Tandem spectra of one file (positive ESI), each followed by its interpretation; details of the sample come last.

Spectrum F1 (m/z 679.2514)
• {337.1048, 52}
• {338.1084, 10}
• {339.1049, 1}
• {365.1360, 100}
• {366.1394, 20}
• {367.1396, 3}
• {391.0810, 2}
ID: Ranked ion formulas (unconfirmed): C40H39O10+, score 0.16. RT = 9 s

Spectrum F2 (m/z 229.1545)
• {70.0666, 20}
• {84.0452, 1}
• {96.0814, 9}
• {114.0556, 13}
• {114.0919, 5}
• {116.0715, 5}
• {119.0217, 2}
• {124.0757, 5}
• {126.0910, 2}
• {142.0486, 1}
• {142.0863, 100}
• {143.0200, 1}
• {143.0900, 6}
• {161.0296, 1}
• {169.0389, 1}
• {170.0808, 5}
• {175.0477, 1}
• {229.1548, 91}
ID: [M]+ of C11H21N2O3; best candidate, uncertain: Tmap, CC(C(=O)N1CCCC1C(=O)[O-])[N+](C)(C)C. Estimated probability 0.68. RT = 16 s.
Candidates, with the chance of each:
  Tmap, CC(C(=O)N1CCCC1C(=O)[O-])[N+](C)(C)C as [M]+: 68%
  C[N+](C)(C)CCC(=O)N1CCCC1C(=O)O as [M]+ (in silico): 3%
  something else: 29%
Annotated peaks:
  m/z 96.0814 C6H10N+ (loss of C5H11NO3)
  m/z 114.0556 C5H8NO2+ (loss of C6H13NO)
  m/z 114.0919 C6H12NO+ (loss of C5H9NO2)
  m/z 116.0715 C5H10NO2+ (loss of C6H11NO)
  m/z 124.0757 C7H10NO+ (loss of C4H11NO2)
  m/z 142.0863 C7H12NO2+ (loss of C4H9NO)
  m/z 170.0808 C8H12NO3+ (loss of C3H9N)
  m/z 229.1548 C11H21N2O3+ (precursor)

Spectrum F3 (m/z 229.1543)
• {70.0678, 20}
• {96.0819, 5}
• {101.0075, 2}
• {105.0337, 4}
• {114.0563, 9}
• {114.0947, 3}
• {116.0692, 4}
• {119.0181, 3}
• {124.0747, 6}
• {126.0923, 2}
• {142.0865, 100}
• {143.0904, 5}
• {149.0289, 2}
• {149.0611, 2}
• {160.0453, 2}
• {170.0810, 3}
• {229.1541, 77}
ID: [M]+ of C11H21N2O3; best candidate, uncertain: Tmap, CC(C(=O)N1CCCC1C(=O)[O-])[N+](C)(C)C. Estimated probability 0.67. RT = 17 s.
Candidates, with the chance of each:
  Tmap, CC(C(=O)N1CCCC1C(=O)[O-])[N+](C)(C)C as [M]+: 67%
  C[N+](C)(C)CCC(=O)N1CCCC1C(=O)O as [M]+ (in silico): 3%
  something else: 30%
Annotated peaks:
  m/z 96.0819 C6H10N+ (loss of C5H11NO3)
  m/z 105.0337 C7H5O+ (loss of C4H16N2O2)
  m/z 114.0563 C5H8NO2+ (loss of C6H13NO)
  m/z 124.0747 C7H10NO+ (loss of C4H11NO2)
  m/z 142.0865 C7H12NO2+ (loss of C4H9NO)
  m/z 229.1541 C11H21N2O3+ (precursor)

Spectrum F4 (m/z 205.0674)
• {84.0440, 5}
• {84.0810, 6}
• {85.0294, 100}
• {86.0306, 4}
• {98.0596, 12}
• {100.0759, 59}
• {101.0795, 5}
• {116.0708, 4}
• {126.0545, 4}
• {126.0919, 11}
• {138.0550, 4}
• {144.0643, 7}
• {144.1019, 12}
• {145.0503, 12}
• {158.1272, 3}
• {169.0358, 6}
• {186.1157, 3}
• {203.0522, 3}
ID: [M+Na]+ of C6H14O6; probably Mannitol, OCC(O)C(O)C(O)C(O)CO or a near isomer. This scan alone may not settle the call. Estimated probability 0.80. RT = 19 s.
Candidates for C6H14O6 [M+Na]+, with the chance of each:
  Mannitol, OCC(O)C(O)C(O)C(O)CO: 80%
  something else: 20%
Annotated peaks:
  m/z 85.0294 C4H5O2+ (loss of C2H9NaO4)
  m/z 145.0503 C6H9O4+ (loss of H5NaO2)

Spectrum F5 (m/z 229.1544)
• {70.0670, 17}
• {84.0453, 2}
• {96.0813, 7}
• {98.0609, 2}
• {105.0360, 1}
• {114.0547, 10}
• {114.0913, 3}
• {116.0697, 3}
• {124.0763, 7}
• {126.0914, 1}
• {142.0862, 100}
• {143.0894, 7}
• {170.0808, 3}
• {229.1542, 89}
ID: [M]+ of C11H21N2O3; best candidate, uncertain: Tmap, CC(C(=O)N1CCCC1C(=O)[O-])[N+](C)(C)C. Estimated probability 0.69. RT = 22 s.
Candidates, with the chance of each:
  Tmap, CC(C(=O)N1CCCC1C(=O)[O-])[N+](C)(C)C as [M]+: 69%
  C[N+](C)(C)CCC(=O)N1CCCC1C(=O)O as [M]+ (in silico): 3%
  something else: 28%
Annotated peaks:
  m/z 96.0813 C6H10N+ (loss of C5H11NO3)
  m/z 114.0547 C5H8NO2+ (loss of C6H13NO)
  m/z 124.0763 C7H10NO+ (loss of C4H11NO2)
  m/z 142.0862 C7H12NO2+ (loss of C4H9NO)
  m/z 229.1542 C11H21N2O3+ (precursor)

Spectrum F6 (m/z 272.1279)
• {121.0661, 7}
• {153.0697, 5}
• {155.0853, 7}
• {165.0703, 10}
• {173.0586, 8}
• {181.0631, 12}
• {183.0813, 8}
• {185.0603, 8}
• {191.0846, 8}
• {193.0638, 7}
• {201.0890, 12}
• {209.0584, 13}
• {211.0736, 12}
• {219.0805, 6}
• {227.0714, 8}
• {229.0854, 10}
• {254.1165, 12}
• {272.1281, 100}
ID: [M+H]+ of C16H17NO3; a weak lead is Normorphine, Oc1ccc2c3c1OC1C(O)C=CC4C(C2)NCCC341 or something close to it. Estimated probability 0.51. RT = 26 s.
Candidates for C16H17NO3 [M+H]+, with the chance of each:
  Normorphine, Oc1ccc2c3c1OC1C(O)C=CC4C(C2)NCCC341: 38%
  something else: 62%
Annotated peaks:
  m/z 121.0661 C8H9O+ (loss of C8H9NO2)
  m/z 153.0697 C12H9+ (loss of C4H9NO3)
  m/z 155.0853 C12H11+ (loss of C4H7NO3)
  m/z 165.0703 C13H9+ (loss of C3H9NO3)
  m/z 173.0586 C11H9O2+ (loss of C5H9NO)
  m/z 183.0813 C13H11O+ (loss of C3H7NO2)
  m/z 185.0603 C12H9O2+ (loss of C4H9NO)
  m/z 191.0846 C15H11+ (loss of CH7NO3)
  m/z 193.0638 C14H9O+ (loss of C2H9NO2)
  m/z 209.0584 C14H9O2+ (loss of C2H9NO)
  m/z 211.0736 C14H11O2+ (loss of C2H7NO)
  m/z 219.0805 C16H11O+ (loss of 2 H2O + NH3)
  m/z 227.0714 C14H11O3+ (loss of C2H7N)
  m/z 229.0854 C14H13O3+ (loss of C2H5N)
  m/z 254.1165 C16H16NO2+ (loss of H2O)
  m/z 272.1281 C16H18NO3+ (precursor)

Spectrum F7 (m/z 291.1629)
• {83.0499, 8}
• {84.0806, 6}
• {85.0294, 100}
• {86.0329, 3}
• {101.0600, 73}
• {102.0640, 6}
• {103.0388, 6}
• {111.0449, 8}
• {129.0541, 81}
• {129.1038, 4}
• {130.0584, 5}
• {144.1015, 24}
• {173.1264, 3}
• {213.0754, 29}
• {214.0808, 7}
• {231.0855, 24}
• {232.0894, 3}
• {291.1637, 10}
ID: Fragments with one fitting formula: 103.0388 C4H7O3+, 85.0294 C4H5O2+, 84.0806 C5H10N+, 83.0499 C5H7O+. RT = 39 s

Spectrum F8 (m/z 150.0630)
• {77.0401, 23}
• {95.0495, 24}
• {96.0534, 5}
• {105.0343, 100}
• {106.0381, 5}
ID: The ion is C9H9O2+. What was isolated is the M+1 isotope of that ion. Estimated probability 0.96. RT = 39 s

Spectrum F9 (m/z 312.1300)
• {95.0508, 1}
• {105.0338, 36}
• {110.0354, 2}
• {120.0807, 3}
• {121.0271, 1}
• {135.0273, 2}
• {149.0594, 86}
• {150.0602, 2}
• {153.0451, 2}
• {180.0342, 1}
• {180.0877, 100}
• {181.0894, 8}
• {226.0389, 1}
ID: [M+H]+ of C12H17N5O5; best candidate, uncertain: N2,N2-Dimethylguanosine, CN(C)c1nc2c(ncn2C2OC(CO)C(O)C2O)c(=O)[nH]1. Likely class: Purine nucleosides. Estimated probability 0.68. RT = 40 s.
Candidates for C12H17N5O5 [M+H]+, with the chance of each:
  N2,N2-Dimethylguanosine, CN(C)c1nc2c(ncn2C2OC(CO)C(O)C2O)c(=O)[nH]1: 68%
  something else: 32%
Annotated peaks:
  m/z 105.0338 C7H5O+
  m/z 149.0594 C9H9O2+ (loss of C3H9N5O3)
  m/z 180.0877 C7H10N5O+ (loss of C5H8O4)

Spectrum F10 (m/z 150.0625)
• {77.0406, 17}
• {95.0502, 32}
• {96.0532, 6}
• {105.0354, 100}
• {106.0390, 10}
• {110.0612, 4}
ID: Ion formula probably C9H9O2+. What was isolated is the M+1 isotope of that ion. RT = 40 s

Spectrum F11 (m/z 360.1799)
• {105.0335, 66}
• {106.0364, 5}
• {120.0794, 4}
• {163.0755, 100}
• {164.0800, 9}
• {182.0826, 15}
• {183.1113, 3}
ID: [M+NH4]+ of C20H22O5; best candidate, uncertain: Di(propylene glycol) dibenzoate, CC(COCC(C)OC(=O)c1ccccc1)OC(=O)c1ccccc1. Likely class: Benzene and substituted derivatives. Estimated probability 0.62. RT = 40 s.
Candidates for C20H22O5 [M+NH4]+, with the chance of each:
  Di(propylene glycol) dibenzoate, CC(COCC(C)OC(=O)c1ccccc1)OC(=O)c1ccccc1: 62%
  2-(2-benzoyloxypropoxy)propyl benzoate, CC(COC(=O)c1ccccc1)OCC(C)OC(=O)c1ccccc1: 14%
  2-(1-benzoyloxypropan-2-yloxy)propyl benzoate, CC(COC(=O)c1ccccc1)OC(C)COC(=O)c1ccccc1: 6%
  3-(3-benzoyloxypropoxy)propyl benzoate, O=C(OCCCOCCCOC(=O)c1ccccc1)c1ccccc1: 4%
  something else: 14%
Annotated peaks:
  m/z 105.0335 C7H5O+
  m/z 163.0755 C10H11O2+ (loss of C10H15NO3)
  m/z 182.0826 C9H12NO3+ (loss of C11H14O2)

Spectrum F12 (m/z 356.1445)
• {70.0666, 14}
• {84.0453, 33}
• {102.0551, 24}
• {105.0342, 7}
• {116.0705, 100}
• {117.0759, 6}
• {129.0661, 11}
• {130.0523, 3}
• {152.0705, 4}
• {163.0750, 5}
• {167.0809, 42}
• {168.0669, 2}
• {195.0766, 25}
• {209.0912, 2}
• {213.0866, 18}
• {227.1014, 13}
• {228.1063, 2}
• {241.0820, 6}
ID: Ion C15H22N3O7+, likely [M+H]+ of C15H21N3O7; structure open. Estimated probability 0.71. RT = 46 s.
Candidates, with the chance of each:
  Glu-Glu-Pro, NC(CCC(=O)O)C(=O)NC(CCC(=O)O)C(=O)N1CCCC1C(=O)O as [M+H-H2O]+: 18%
  O=C(O)CCC(NC(=O)C1CCC(=O)N1)C(=O)N1CCCC1C(=O)O as [M+H]+ (in silico): 13%
  something else: 69%
Annotated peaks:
  m/z 84.0453 C4H6NO+
  m/z 102.0551 C4H8NO2+
  m/z 105.0342 C7H5O+
  m/z 116.0705 C5H10NO2+
  m/z 129.0661 C5H9N2O2+
  m/z 163.0750 C10H11O2+ (loss of C5H11N3O5)
  m/z 167.0809 C8H11N2O2+ (loss of C7H11NO5)
  m/z 195.0766 C9H11N2O3+ (loss of C6H11NO4)
  m/z 213.0866 C9H13N2O4+ (loss of C6H9NO3)
  m/z 227.1014 C10H15N2O4+ (loss of C5H7NO3)
  m/z 241.0820 C10H13N2O5+ (loss of C5H9NO2)

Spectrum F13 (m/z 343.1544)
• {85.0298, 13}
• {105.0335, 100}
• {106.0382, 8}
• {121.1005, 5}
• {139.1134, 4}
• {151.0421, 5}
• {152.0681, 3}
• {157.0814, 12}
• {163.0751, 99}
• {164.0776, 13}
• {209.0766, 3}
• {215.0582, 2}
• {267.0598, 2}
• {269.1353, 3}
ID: [M+H]+ of C20H22O5; best candidate, uncertain: Di(propylene glycol) dibenzoate, CC(COCC(C)OC(=O)c1ccccc1)OC(=O)c1ccccc1. Likely class: Benzene and substituted derivatives. Estimated probability 0.59. RT = 47 s.
Candidates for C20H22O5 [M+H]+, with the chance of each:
  Di(propylene glycol) dibenzoate, CC(COCC(C)OC(=O)c1ccccc1)OC(=O)c1ccccc1: 59%
  2-(2-benzoyloxypropoxy)propyl benzoate, CC(COC(=O)c1ccccc1)OCC(C)OC(=O)c1ccccc1: 11%
  3-(3-benzoyloxypropoxy)propyl benzoate, O=C(OCCCOCCCOC(=O)c1ccccc1)c1ccccc1: 10%
  2-(1-benzoyloxypropan-2-yloxy)propyl benzoate, CC(COC(=O)c1ccccc1)OC(C)COC(=O)c1ccccc1: 9%
  something else: 11%
Annotated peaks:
  m/z 85.0298 C4H5O2+
  m/z 105.0335 C7H5O+
  m/z 121.1005 C9H13+
  m/z 163.0751 C10H11O2+ (loss of C10H12O3)

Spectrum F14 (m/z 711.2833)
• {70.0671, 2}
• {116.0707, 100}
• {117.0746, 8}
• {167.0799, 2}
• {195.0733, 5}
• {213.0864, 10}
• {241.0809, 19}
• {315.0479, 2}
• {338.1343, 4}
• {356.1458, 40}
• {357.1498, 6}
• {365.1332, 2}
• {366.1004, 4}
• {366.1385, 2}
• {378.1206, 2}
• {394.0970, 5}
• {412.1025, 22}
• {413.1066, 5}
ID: Ion formula probably C30H43N6O14+. This scan alone may not settle the call. Estimated probability 0.89. RT = 50 s.
Candidates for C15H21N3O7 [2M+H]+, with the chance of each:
  O=C(O)CCC(NC(=O)C1CCC(=O)N1)C(=O)N1CCCC1C(=O)O (in silico): 15%
  something else: 85%
Annotated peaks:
  m/z 116.0707 C5H10NO2+
  m/z 195.0733 C4H11N4O5+
  m/z 213.0864 C9H13N2O4+
  m/z 241.0809 C10H13N2O5+
  m/z 412.1025 C21H18NO8+

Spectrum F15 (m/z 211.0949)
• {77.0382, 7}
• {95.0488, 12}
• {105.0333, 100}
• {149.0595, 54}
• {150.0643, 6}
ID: [M+H]+ of C11H14O4, probably 2-(2-Hydroxyethoxy)ethyl benzoate, O=C(OCCOCCO)c1ccccc1. Likely class: Benzene and substituted derivatives. Estimated probability 0.75. RT = 72 s.
Candidates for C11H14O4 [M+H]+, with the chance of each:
  2-(2-Hydroxyethoxy)ethyl benzoate, O=C(OCCOCCO)c1ccccc1: 75%
  something else: 25%
Annotated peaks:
  m/z 77.0382 C6H5+ phenyl
  m/z 95.0488 C6H7O+ (loss of C5H8O3)
  m/z 105.0333 C7H5O+ benzoyl
  m/z 149.0595 C9H9O2+ (loss of C2H6O2)

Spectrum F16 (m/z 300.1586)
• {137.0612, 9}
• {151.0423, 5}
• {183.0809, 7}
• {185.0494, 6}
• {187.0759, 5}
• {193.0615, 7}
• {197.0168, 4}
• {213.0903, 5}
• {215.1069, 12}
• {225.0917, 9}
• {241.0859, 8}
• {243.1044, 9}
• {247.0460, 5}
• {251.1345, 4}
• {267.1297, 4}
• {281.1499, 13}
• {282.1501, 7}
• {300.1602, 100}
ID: The ion is C18H22NO3+. RT = 73 s

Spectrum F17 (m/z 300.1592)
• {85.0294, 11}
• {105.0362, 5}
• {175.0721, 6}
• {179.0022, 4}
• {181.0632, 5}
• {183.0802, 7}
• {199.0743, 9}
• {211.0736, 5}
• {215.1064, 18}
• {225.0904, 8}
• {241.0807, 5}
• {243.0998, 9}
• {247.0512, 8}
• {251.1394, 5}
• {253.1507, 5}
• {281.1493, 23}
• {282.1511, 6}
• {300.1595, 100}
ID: The ion is C18H22NO3+. RT = 74 s

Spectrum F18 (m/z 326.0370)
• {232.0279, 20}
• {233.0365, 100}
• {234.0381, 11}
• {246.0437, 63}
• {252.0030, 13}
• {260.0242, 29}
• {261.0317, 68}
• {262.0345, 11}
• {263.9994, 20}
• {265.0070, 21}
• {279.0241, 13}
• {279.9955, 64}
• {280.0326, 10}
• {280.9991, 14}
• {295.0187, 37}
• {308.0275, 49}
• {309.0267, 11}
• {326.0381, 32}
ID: [M+H]+ of C11H11N5O3S2, probably Urothion, CSc1c(C(O)CO)sc2nc3nc(N)[nH]c(=O)c3nc12. Estimated probability 0.78. RT = 85 s.
Candidates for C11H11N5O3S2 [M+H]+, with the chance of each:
  Urothion, CSc1c(C(O)CO)sc2nc3nc(N)[nH]c(=O)c3nc12: 78%
  something else: 22%
Annotated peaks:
  m/z 232.0279 C9H6N5OS+ (loss of C2H6O2S)
  m/z 246.0437 C10H8N5OS+ (loss of CH4O2S)
  m/z 260.0242 C10H6N5O2S+ (loss of CH6OS)
  m/z 263.9994 C9H6N5OS2+ (loss of C2H6O2)
  m/z 279.9955 C9H6N5O2S2+ (loss of C2H6O)
  m/z 280.0326 C10H10N5OS2+ (loss of CH2O2)
  m/z 308.0275 C11H10N5O2S2+ (loss of H2O)
  m/z 326.0381 C11H12N5O3S2+ (precursor)

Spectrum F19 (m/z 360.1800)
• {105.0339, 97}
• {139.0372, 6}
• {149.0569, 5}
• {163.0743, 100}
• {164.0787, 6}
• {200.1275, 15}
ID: [M+NH4]+ of C20H22O5; best candidate, uncertain: Di(propylene glycol) dibenzoate, CC(COCC(C)OC(=O)c1ccccc1)OC(=O)c1ccccc1. Likely class: Benzene and substituted derivatives. Estimated probability 0.62. RT = 89 s.
Candidates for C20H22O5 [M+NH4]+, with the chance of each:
  Di(propylene glycol) dibenzoate, CC(COCC(C)OC(=O)c1ccccc1)OC(=O)c1ccccc1: 62%
  2-(2-benzoyloxypropoxy)propyl benzoate, CC(COC(=O)c1ccccc1)OCC(C)OC(=O)c1ccccc1: 14%
  2-(1-benzoyloxypropan-2-yloxy)propyl benzoate, CC(COC(=O)c1ccccc1)OC(C)COC(=O)c1ccccc1: 6%
  3-(3-benzoyloxypropoxy)propyl benzoate, O=C(OCCCOCCCOC(=O)c1ccccc1)c1ccccc1: 4%
  something else: 14%
Annotated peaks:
  m/z 105.0339 C7H5O+
  m/z 163.0743 C10H11O2+ (loss of C10H15NO3)
  m/z 200.1275 C10H18NO3+ (loss of C10H8O2)

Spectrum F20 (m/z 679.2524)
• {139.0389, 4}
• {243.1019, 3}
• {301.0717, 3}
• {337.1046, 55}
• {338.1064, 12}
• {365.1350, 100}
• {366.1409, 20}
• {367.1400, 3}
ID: Ranked ion formulas (unconfirmed): C40H39O10+, score 0.17. RT = 99 s

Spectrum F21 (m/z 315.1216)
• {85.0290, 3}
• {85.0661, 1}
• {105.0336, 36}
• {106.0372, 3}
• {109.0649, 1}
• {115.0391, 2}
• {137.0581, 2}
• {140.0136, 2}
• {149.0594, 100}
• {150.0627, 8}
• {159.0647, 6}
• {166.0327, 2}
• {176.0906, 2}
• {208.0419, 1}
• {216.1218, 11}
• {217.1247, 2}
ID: [M+H]+ of C18H18O5; best candidate, uncertain: Diethylene glycol dibenzoate, O=C(OCCOCCOC(=O)c1ccccc1)c1ccccc1. Estimated probability 0.55. RT = 100 s.
Candidates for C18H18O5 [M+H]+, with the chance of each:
  Diethylene glycol dibenzoate, O=C(OCCOCCOC(=O)c1ccccc1)c1ccccc1: 55%
  something else: 45%
Annotated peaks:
  m/z 105.0336 C7H5O+
  m/z 149.0594 C9H9O2+ (loss of C9H10O3)
  m/z 159.0647 C7H11O4+ (loss of C11H8O)

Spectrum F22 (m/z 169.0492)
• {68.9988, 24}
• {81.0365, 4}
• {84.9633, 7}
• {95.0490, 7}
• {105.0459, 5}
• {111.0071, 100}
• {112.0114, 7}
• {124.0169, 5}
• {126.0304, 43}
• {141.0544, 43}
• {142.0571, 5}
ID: [M+H]+ of C8H8O4; best candidate, uncertain: 2,6-Dimethoxyquinone, COC1=CC(=O)C=C(OC)C1=O. Likely class: Organooxygen compounds. Estimated probability 0.60. RT = 102 s.
Candidates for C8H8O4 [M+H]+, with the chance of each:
  2,6-Dimethoxyquinone, COC1=CC(=O)C=C(OC)C1=O: 60%
  2,5-Dimethoxy-1,4-benzoquinone, COC1=CC(=O)C(OC)=CC1=O: 14%
  4,5-dimethoxycyclohexa-3,5-diene-1,2-dione, COC1=CC(=O)C(=O)C=C1OC: 5%
  3,5-dimethoxycyclohexa-3,5-diene-1,2-dione, COC1=CC(=O)C(=O)C(OC)=C1: 4%
  something else: 17%
Annotated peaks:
  m/z 95.0490 C6H7O+ (loss of C2H2O3)
  m/z 111.0071 C5H3O3+ (loss of C3H6O)
  m/z 141.0544 C7H9O3+ (loss of CO)

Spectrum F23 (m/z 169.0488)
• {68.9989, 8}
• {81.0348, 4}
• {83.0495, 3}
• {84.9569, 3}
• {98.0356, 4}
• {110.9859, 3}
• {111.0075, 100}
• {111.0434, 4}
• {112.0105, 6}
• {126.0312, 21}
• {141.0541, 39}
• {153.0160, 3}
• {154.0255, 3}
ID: [M+H]+ of C8H8O4; best candidate, uncertain: 2,6-Dimethoxyquinone, COC1=CC(=O)C=C(OC)C1=O. Likely class: Organooxygen compounds. Estimated probability 0.60. RT = 104 s.
Candidates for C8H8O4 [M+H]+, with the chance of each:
  2,6-Dimethoxyquinone, COC1=CC(=O)C=C(OC)C1=O: 60%
  2,5-Dimethoxy-1,4-benzoquinone, COC1=CC(=O)C(OC)=CC1=O: 14%
  4,5-dimethoxycyclohexa-3,5-diene-1,2-dione, COC1=CC(=O)C(=O)C=C1OC: 5%
  3,5-dimethoxycyclohexa-3,5-diene-1,2-dione, COC1=CC(=O)C(=O)C(OC)=C1: 4%
  something else: 17%
Annotated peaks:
  m/z 111.0075 C5H3O3+ (loss of C3H6O)
  m/z 141.0541 C7H9O3+ (loss of CO)

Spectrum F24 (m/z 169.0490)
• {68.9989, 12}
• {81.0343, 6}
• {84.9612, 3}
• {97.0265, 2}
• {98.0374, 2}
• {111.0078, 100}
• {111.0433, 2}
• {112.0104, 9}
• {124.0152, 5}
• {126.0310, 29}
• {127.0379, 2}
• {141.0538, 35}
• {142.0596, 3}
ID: [M+H]+ of C8H8O4; best candidate, uncertain: 2,6-Dimethoxyquinone, COC1=CC(=O)C=C(OC)C1=O. Likely class: Organooxygen compounds. Estimated probability 0.60. RT = 110 s.
Candidates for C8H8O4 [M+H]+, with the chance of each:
  2,6-Dimethoxyquinone, COC1=CC(=O)C=C(OC)C1=O: 60%
  2,5-Dimethoxy-1,4-benzoquinone, COC1=CC(=O)C(OC)=CC1=O: 14%
  4,5-dimethoxycyclohexa-3,5-diene-1,2-dione, COC1=CC(=O)C(=O)C=C1OC: 5%
  3,5-dimethoxycyclohexa-3,5-diene-1,2-dione, COC1=CC(=O)C(=O)C(OC)=C1: 4%
  something else: 17%
Annotated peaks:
  m/z 81.0343 C5H5O+ (loss of C3H4O3)
  m/z 111.0078 C5H3O3+ (loss of C3H6O)
  m/z 141.0538 C7H9O3+ (loss of CO)

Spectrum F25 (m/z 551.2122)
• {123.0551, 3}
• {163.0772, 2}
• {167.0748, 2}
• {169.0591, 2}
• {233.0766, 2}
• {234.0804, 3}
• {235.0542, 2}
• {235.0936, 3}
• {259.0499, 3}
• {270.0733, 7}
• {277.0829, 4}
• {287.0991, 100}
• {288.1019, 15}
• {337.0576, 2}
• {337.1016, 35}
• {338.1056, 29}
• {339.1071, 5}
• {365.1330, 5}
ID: The ion is C26H32N4NaO8+. This scan alone may not settle the call. Estimated probability 0.93. RT = 116 s

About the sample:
Sample origin: Homo sapiens
MS platform: maXis
Preparation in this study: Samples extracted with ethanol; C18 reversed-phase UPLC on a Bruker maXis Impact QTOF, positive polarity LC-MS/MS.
Method: C18 RP-UPLC maXis Impact positive mode
Material: feces
Clinical group: healthy late preterm infant
